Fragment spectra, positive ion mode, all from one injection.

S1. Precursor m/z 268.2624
268.263 [100] (C17H34NO+ (precursor)); 233.226 [38] (C17H29+ loss of H2O + NH3); 251.237 [33] (C17H31O+ loss of NH3); 97.101 [15] (C7H13+); 135.117 [13] (C10H15+); 114.091 [12] (C6H12NO+); 149.132 [11]; 128.107 [9] (C7H14NO+)
111.117 [9] (C8H15+); 95.086 [8] (C7H11+)
Call: Probably FA 17:1 amide, C17H33NO, as [M+H]+. It comes off at 21.6 min.

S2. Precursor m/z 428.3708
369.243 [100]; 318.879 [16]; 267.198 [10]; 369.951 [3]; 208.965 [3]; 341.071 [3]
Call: Tentative composition C25H50NO4+. This scan alone may not settle the call. Much of the strong signal is not assigned to this ion. It comes off at 21.6 min.

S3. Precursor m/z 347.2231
347.224 [100] (C21H32ClN2+ (precursor)); 330.198 [44] (C21H29ClN+ loss of NH3); 264.151 [43] (C16H23ClN+ loss of C5H9N); 206.073 [23] (C12H13ClN+); 170.096 [7] (C12H12N+); 208.205 [5] (C14H26N+); 142.159 [2] (C9H20N+)
Call: Tentative composition C21H32ClN2+. It comes off at 21.7 min.

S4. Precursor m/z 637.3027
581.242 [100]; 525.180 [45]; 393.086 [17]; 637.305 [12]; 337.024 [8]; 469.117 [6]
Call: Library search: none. Candidate ion formulas, none certain: C27H50NaO15+, score 0.37. Neutral losses: C4H8 to 581.242. It comes off at 21.8 min.

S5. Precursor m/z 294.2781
294.279 [100] (C19H36NO+ (precursor)); 277.216 [33]; 128.107 [14] (C7H14NO+); 142.122 [14] (C8H16NO+); 109.101 [13] (C8H13+); 95.086 [13] (C7H11+); 245.226 [12] (C18H29+ loss of CH7NO); 156.138 [11] (C9H18NO+)
114.091 [10] (C6H12NO+); 263.237 [10] (C18H31O+ loss of CH5N)
Call: Ion formula C19H36NO+; adduct and structure open. It comes off at 21.9 min.

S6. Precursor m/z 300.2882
283.263 [100] (C18H35O2+ loss of NH3); 300.289 [50] (C18H38NO2+ (precursor)); 282.279 [32] (C18H36NO+ loss of H2O); 95.085 [19] (C7H11+); 109.101 [13] (C8H13+); 123.117 [7] (C9H15+); 239.236 [7] (C16H31O+ loss of C2H7NO); 97.101 [5] (C7H13+)
137.132 [3]
Call: Likely Palmitoylethanolamide, CCCCCCCCCCCCCCCC(=O)NCCO or a close isomer (C18H37NO2, [M+H]+). Class: Organonitrogen compounds. It comes off at 22.3 min.
Structure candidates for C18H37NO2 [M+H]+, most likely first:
Palmitoylethanolamide, CCCCCCCCCCCCCCCC(=O)NCCO 75%
2-aminoethyl hexadecanoate, CCCCCCCCCCCCCCCC(=O)OCCN 4%
none of these 21%

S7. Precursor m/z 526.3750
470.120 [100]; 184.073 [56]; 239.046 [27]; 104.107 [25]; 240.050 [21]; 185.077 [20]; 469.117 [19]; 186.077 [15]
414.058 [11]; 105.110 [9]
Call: Tentative composition C26H55NO7P+. The selected precursor is its M+2 isotope peak. It comes off at 22.6 min.

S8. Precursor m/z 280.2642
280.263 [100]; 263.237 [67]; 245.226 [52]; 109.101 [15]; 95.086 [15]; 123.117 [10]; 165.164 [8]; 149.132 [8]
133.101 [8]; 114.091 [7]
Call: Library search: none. Formula: undetermined. Low-mass fragments fit 165.164 C12H21+, 149.132 C11H17+, 123.117 C9H15+, 114.091 C6H12NO+, 109.101 C8H13+, 95.086 C7H11+. It comes off at 22.6 min.

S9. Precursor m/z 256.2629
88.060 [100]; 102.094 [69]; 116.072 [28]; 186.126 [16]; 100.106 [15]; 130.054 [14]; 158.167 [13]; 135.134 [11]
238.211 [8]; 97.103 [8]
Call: Tentative composition C16H34NO+. This scan alone may not settle the call. It comes off at 22.8 min.

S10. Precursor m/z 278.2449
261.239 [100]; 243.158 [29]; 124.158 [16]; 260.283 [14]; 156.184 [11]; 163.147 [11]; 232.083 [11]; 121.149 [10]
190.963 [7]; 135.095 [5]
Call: Tentative composition C16H33NNaO+. This ion alone may not settle the call. Much of the strong signal is not assigned to this ion. It comes off at 22.8 min.

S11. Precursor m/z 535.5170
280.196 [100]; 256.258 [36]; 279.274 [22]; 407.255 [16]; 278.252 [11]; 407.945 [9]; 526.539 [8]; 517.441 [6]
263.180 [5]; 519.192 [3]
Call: Ion formula C34H67N2O2+; adduct and structure open. This scan alone may not settle the call. It comes off at 22.9 min.

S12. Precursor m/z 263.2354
263.237 [100] (C18H31O+ (precursor)); 245.226 [28] (C18H29+ loss of H2O); 95.085 [21] (C7H11+); 109.101 [20] (C8H13+); 123.117 [13] (C9H15+); 137.132 [7] (C10H17+); 121.101 [7] (C9H13+); 161.132 [6] (C12H17+)
147.117 [6] (C11H15+); 135.117 [6] (C10H15+)
Call: Ion formula C18H31O+; adduct and structure open. It comes off at 22.9 min.

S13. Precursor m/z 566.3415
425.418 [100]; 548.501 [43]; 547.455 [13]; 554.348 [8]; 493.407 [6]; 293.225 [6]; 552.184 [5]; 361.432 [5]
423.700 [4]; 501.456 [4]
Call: Ion formula C27H53NO9P+; adduct and structure open. This scan alone may not settle the call. It comes off at 23.0 min.

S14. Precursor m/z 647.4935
206.115 [100] (C10H17NNaO2+); 194.115 [84] (C9H17NNaO2+); 223.117 [79] (C9H19O6+); 220.130 [77] (C11H19NNaO2+); 180.099 [33] (C8H15NNaO2+); 350.229 [32] (C18H33NNaO4+); 647.495 [31] (C36H68N2NaO6+ (precursor)); 318.240 [28] (C18H33NNaO2+)
320.255 [24] (C18H35NNaO2+); 150.089 [15] (C7H13NNaO+)
Call: Tentative composition C36H68N2NaO6+. It comes off at 23.0 min.

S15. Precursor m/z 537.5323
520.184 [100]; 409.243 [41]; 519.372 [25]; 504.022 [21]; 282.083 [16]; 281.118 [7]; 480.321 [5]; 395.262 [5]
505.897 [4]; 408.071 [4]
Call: Ion formula C34H69N2O2+; adduct and structure open. This scan alone may not settle the call. Much of the strong signal is not assigned to this ion. It comes off at 23.1 min.

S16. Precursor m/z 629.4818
220.130 [100] (C11H19NNaO2+); 629.485 [94] (C36H66N2NaO5+ (precursor)); 262.141 [43] (C13H21NNaO3+); 318.240 [17] (C18H33NNaO2+); 206.115 [14] (C10H17NNaO2+); 234.146 [13] (C12H21NNaO2+); 332.219 [12] (C18H31NNaO3+); 387.261 [7] (C21H36N2NaO3+)
276.157 [7] (C14H23NNaO3+); 334.234 [6] (C18H33NNaO3+)
Call: Likely formula C36H66N2O5 ([M+Na]+, ion C36H66N2NaO5+). It comes off at 23.3 min.

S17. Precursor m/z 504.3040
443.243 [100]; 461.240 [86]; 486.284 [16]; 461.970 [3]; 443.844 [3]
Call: Ion formula C23H48NNaO7P+; adduct and structure open. This scan alone may not settle the call. Much of the strong signal is not assigned to this ion. It comes off at 23.4 min.

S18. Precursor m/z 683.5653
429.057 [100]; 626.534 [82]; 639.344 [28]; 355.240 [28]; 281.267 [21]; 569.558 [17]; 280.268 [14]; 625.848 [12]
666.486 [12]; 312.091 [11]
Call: Reads as siloxane background ion. This scan alone may not settle the call. It comes off at 23.4 min.

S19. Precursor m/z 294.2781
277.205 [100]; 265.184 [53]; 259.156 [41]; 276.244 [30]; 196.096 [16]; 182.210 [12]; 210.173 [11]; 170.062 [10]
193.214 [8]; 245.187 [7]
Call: Tentative composition C19H36NO+. This scan alone may not settle the call. Much of the strong signal is not assigned to this ion. It comes off at 23.5 min.

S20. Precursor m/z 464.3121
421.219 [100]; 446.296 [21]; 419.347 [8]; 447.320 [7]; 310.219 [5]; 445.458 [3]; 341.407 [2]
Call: Ion formula C23H47NO6P+; adduct and structure open. This scan alone may not settle the call. Much of the strong signal is not assigned to this ion. It comes off at 23.6 min.

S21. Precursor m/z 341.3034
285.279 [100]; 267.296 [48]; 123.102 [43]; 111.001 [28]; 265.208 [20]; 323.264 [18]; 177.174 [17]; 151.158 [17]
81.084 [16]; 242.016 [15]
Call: Tentative composition C21H41O3+. It comes off at 23.7 min.

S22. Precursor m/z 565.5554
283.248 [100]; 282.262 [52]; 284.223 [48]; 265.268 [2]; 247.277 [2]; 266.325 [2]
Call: Tentative composition C36H71N2O2+. The selected precursor is its M+2 isotope peak. It comes off at 23.8 min.

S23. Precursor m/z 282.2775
282.279 [100] (C18H36NO+ (precursor)); 247.242 [38] (C18H31+ loss of H2O + NH3); 265.252 [32] (C18H33O+ loss of NH3); 97.101 [15] (C7H13+); 135.117 [14] (C10H15+); 114.091 [13] (C6H12NO+); 149.132 [12] (C11H17+); 111.117 [11] (C8H15+)
95.086 [10] (C7H11+); 128.107 [10] (C7H14NO+)
Call: Tentatively the lipid FA 18:1 amide (C18H35NO, [M+H]+). It comes off at 24.0 min.

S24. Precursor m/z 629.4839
629.486 [100] (C36H66N2NaO5+ (precursor)); 220.130 [72] (C11H19NNaO2+); 206.115 [57] (C10H17NNaO2+); 262.141 [54] (C13H21NNaO3+); 248.125 [36] (C12H19NNaO3+); 318.240 [28] (C18H33NNaO2+); 332.219 [20] (C18H31NNaO3+); 334.235 [10] (C18H33NNaO3+)
276.157 [8] (C14H23NNaO3+); 461.333 [8] (C25H46N2NaO4+)
Call: Likely formula C36H66N2O5 ([M+Na]+, ion C36H66N2NaO5+). It comes off at 24.3 min.

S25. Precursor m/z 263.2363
263.237 [100] (C18H31O+ (precursor)); 245.226 [25] (C18H29+ loss of H2O); 95.086 [16] (C7H11+); 109.101 [16] (C8H13+); 123.117 [11] (C9H15+); 137.132 [6] (C10H17+); 121.101 [5] (C9H13+); 135.117 [5] (C10H15+)
149.132 [5] (C11H17+); 133.101 [5] (C10H13+)
Call: Ion formula C18H31O+; adduct and structure open. Class: Fatty Acyls. It comes off at 24.4 min.

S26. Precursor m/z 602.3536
166.022 [100] (C4H5N3NaO3+); 219.174 [100] (C15H23O+ from *Cc1cc(C(C)(C)C)c(O)c(C(C)(C)C)c1); 602.356 [82] (C34H49N3NaO5+ (precursor)); 384.189 [52] (C19H27N3NaO4+); 241.156 [10] (C15H22NaO+); 220.177 [6]; 385.192 [4]; 178.022 [2]
Call: Likely Cn1c(=O)n(Cc2cc(C(C)(C)C)c(O)c(C(C)(C)C)c2)c(=O)n(Cc2cc(C(C)(C)C)c(O)c(C(C)(C)C)c2)c1=O (C34H49N3O5, [M+Na]+). Class: Benzene and substituted derivatives. It comes off at 24.8 min.
Structure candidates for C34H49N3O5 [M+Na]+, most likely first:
Cn1c(=O)n(Cc2cc(C(C)(C)C)c(O)c(C(C)(C)C)c2)c(=O)n(Cc2cc(C(C)(C)C)c(O)c(C(C)(C)C)c2)c1=O 77%
none of these 23%

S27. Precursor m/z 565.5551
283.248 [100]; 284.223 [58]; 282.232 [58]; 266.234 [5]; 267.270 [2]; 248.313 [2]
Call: Tentative composition C36H71N2O2+. The selected precursor is its M+2 isotope peak. It comes off at 24.9 min.

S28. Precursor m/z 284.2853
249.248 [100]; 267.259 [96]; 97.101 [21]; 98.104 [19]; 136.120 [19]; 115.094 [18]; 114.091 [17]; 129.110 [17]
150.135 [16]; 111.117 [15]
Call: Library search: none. Formula: undetermined. Neutral losses: NH3 to 267.259, H2O + NH3 to 249.248. It comes off at 24.9 min.

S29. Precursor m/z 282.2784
282.279 [100] (C18H36NO+ (precursor)); 247.242 [39] (C18H31+ loss of H2O + NH3); 265.252 [33] (C18H33O+ loss of NH3); 97.101 [15] (C7H13+); 135.117 [13] (C10H15+); 149.132 [12] (C11H17+); 114.091 [12] (C6H12NO+); 111.117 [11] (C8H15+)
95.086 [10] (C7H11+); 128.107 [10] (C7H14NO+)
Call: Tentatively the lipid FA 18:1 amide (C18H35NO, [M+H]+). It comes off at 25.0 min.

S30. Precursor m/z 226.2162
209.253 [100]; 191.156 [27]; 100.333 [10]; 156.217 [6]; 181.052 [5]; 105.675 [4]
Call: Ion formula C14H28NO+; adduct and structure open. This scan alone may not settle the call. Much of the strong signal is not assigned to this ion. It comes off at 25.1 min.

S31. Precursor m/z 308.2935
308.294 [100] (C20H38NO+ (precursor)); 291.268 [97] (C20H35O+ loss of NH3); 273.257 [59] (C20H33+ loss of H2O + NH3); 95.085 [17] (C7H11+); 109.101 [17] (C8H13+); 123.117 [13] (C9H15+); 97.101 [11] (C7H13+); 128.107 [10] (C7H14NO+)
114.091 [9] (C6H12NO+); 135.117 [9] (C10H15+)
Call: Probably FA 20:2 amide, C20H37NO, as [M+H]+. It comes off at 25.2 min.

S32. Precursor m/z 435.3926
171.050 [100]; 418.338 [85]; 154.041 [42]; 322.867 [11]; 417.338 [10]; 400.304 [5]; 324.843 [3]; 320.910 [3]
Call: Ion formula C27H51N2O2+; adduct and structure open. This scan alone may not settle the call. Much of the strong signal is not assigned to this ion. It comes off at 25.2 min.

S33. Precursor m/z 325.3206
142.159 [100] (C9H20N+); 95.085 [52] (C7H11+); 109.101 [44] (C8H13+); 97.101 [30] (C7H13+); 123.117 [30] (C9H15+); 135.117 [25] (C10H15+); 149.132 [20] (C11H17+); 111.117 [16] (C8H15+)
121.101 [15] (C9H13+); 289.288 [14]
Call: Tentative composition C20H41N2O+. This scan alone may not settle the call. It comes off at 25.4 min.

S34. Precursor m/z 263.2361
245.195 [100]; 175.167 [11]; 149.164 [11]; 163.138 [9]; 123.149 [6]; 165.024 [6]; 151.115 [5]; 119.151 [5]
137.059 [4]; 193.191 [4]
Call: Ion formula C18H31O+; adduct and structure open. This scan alone may not settle the call. Much of the strong signal is not assigned to this ion. It comes off at 25.4 min.

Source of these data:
Source: Mus musculus
Acquired on: LTQ Orbitrap Velos
Material: brain cortex
Treatment: mock (PBS)
Strain: C57BL/6J
Extract: MPLEx chloroform/methanol, lipid phase
Method: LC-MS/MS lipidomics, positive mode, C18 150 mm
Time: 6 days
Data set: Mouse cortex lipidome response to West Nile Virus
Tags: omics, lipidomics, WNV
Repository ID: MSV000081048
